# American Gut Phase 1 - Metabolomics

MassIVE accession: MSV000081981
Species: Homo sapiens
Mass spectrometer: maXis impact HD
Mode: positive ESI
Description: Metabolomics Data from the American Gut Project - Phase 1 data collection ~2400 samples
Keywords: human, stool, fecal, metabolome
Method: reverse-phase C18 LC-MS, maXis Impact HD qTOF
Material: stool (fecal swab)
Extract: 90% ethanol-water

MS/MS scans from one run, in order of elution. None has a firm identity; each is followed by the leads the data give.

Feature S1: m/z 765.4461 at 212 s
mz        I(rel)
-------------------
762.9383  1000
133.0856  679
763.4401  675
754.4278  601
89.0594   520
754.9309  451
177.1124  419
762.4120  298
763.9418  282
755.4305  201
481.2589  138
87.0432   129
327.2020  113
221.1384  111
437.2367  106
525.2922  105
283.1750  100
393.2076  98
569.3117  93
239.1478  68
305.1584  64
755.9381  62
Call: Fragments with one fitting formula: 89.0594 C4H9O2+, 87.0432 C4H7O2+. Commonly read as 89.0594 (polyethylene glycol unit), though other structures fit. No confident formula. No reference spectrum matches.

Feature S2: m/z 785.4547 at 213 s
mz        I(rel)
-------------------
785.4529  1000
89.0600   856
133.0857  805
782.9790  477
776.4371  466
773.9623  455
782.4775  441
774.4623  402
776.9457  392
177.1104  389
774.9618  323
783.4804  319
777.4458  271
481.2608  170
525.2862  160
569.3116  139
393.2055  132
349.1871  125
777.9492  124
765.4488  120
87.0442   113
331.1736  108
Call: Losses from the precursor: HF to 765.4488. Fragments with one fitting formula: 133.0857 C6H13O3+, 89.0600 C4H9O2+, 87.0442 C4H7O2+. Commonly read as 133.0857 (polyethylene glycol unit), 89.0600 (polyethylene glycol unit), though other structures fit. No confident formula. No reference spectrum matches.

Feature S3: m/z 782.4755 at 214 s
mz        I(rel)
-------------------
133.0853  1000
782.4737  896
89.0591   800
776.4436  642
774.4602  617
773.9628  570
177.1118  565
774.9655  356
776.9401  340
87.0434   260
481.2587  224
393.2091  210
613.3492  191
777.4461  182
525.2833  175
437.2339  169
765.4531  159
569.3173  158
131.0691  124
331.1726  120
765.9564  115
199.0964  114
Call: Fragments with one fitting formula: 89.0591 C4H9O2+, 87.0434 C4H7O2+. Commonly read as 89.0591 (polyethylene glycol unit), though other structures fit. No confident formula. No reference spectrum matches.

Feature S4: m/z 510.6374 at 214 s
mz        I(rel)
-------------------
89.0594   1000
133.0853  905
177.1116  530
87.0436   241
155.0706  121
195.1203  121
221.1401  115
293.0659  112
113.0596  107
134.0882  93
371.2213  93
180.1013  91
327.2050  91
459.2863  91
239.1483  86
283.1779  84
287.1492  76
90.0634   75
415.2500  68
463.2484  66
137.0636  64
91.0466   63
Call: Fragments with one fitting formula: 155.0706 C8H11O3+, 89.0594 C4H9O2+, 87.0436 C4H7O2+. Commonly read as 89.0594 (polyethylene glycol unit), though other structures fit. No confident formula. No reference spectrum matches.

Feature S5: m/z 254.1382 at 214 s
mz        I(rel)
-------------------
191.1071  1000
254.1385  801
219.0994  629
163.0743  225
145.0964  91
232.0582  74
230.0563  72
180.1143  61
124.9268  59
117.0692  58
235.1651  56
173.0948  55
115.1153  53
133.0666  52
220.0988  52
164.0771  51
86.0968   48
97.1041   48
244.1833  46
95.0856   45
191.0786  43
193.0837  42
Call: Losses from the precursor: C3H9NO2 to 163.0743. Tentative composition C13H20NO4+. This scan alone may not settle the call.

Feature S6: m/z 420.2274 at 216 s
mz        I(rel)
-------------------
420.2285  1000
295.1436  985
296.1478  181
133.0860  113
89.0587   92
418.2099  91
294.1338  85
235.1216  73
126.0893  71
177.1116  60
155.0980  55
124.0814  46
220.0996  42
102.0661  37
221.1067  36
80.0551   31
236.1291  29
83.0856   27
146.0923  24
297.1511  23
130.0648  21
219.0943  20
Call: Peaks explained: 295.1436 C18H19N2O2+, 235.1216 C16H15N2+. Tentative composition C25H30N3O3+.

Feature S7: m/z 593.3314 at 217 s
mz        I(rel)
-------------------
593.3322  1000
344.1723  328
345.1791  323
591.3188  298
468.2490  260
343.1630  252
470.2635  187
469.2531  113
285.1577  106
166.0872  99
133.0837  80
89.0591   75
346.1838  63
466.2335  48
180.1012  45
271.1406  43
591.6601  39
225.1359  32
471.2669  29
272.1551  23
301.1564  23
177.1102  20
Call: Fragments: 468.2490 C26H34N3O5+, 345.1791 C19H25N2O4+, 343.1630 C19H23N2O4+. Likely formula C33H44N4O6 ([M+H]+, ion C33H45N4O6+). Class: Tetrapyrroles and derivatives.
Chance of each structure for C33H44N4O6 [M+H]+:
- CCC1=C(C)C(=O)NC1CC1=NC(=Cc2[nH]c(CC3NC(=O)C(CC)C3C)c(C)c2CCC(=O)O)C(CCC(=O)O)=C1C (in silico): 0.12
- CCC=C(C)C(Cc1[nH]c(C=C2N=C(CC3NC(=O)C(C)=C3CC)C(C)=C2CCC(=O)O)c(CCC(=O)O)c1C)NC=O: 0.04
- none of these: 0.84

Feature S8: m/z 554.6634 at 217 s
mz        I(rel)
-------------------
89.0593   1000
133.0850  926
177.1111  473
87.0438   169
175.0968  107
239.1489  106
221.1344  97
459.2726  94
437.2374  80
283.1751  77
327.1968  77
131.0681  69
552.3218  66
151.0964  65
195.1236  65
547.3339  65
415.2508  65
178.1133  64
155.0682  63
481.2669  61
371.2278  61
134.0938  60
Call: Fragments with one fitting formula: 89.0593 C4H9O2+, 87.0438 C4H7O2+. Commonly read as 89.0593 (polyethylene glycol unit), though other structures fit. No confident formula. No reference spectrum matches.

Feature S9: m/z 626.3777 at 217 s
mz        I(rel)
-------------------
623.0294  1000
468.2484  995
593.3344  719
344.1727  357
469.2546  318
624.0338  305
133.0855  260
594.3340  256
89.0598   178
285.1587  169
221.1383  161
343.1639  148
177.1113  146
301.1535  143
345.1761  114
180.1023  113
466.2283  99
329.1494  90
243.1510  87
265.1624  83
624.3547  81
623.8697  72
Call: Fragments with one fitting formula: 89.0598 C4H9O2+. Commonly read as 89.0598 (polyethylene glycol unit), though other structures fit. No confident formula. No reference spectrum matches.

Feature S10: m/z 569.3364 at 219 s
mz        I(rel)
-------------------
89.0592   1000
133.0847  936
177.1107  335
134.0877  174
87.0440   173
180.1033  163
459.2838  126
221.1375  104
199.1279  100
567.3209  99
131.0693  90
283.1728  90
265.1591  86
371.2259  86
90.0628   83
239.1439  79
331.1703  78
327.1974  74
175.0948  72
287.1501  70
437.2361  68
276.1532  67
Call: Fragments with one fitting formula: 89.0592 C4H9O2+, 87.0440 C4H7O2+. Commonly read as 89.0592 (polyethylene glycol unit), though other structures fit. No confident formula. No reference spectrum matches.

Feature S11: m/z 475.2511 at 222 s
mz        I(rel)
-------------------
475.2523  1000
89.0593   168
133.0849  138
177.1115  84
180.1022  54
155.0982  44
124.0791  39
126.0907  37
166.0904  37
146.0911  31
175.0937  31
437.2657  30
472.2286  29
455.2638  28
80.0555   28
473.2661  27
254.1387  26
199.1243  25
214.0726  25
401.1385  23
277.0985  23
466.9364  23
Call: Tentative composition C21H40NaO10+. Another ion of the same compound would help confirm this.

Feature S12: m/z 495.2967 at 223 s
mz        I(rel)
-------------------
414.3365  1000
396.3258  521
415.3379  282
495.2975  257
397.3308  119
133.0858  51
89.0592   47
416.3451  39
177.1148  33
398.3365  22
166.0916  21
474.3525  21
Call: Tentative composition C28H39N4O4+. The call may need more than this one scan. Much of the strong signal is not assigned to this ion.

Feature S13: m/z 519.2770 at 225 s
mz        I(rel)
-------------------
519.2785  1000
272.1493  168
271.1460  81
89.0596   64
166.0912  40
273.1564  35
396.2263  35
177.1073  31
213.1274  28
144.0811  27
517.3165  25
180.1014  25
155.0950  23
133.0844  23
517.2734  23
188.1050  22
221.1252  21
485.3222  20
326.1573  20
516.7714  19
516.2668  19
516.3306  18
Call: Tentative composition C25H43O11+. This scan alone may not settle the call.

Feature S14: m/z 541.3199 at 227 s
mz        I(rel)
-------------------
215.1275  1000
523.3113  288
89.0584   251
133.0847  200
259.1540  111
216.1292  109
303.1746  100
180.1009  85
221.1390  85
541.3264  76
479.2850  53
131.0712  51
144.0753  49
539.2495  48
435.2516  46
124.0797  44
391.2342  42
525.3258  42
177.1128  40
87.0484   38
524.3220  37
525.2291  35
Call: Likely formula C25H48O12 ([M+H]+, ion C25H49O12+). This scan alone may not settle the call.
Chance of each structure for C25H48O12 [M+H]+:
- O=C(O)CCCCCCCC(=O)OCCOCCOCCOCCOCCOCCOCCOCCO (in silico): 0.14
- none of these: 0.86

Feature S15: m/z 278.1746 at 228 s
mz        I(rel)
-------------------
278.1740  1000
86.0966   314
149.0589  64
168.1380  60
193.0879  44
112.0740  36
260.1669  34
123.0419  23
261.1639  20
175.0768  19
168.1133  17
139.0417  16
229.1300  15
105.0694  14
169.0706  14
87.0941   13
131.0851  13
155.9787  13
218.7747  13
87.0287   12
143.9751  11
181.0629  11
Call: Peaks explained: 149.0589 C9H9O2+, 86.0966 C5H12N+. Likely O=C(CCCCc1ccc(O)c(O)c1)N1CCCCC1 (C16H23NO3, [M+H]+).
Chance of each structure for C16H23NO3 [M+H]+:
- O=C(CCCCc1ccc(O)c(O)c1)N1CCCCC1: 0.75
- none of these: 0.25
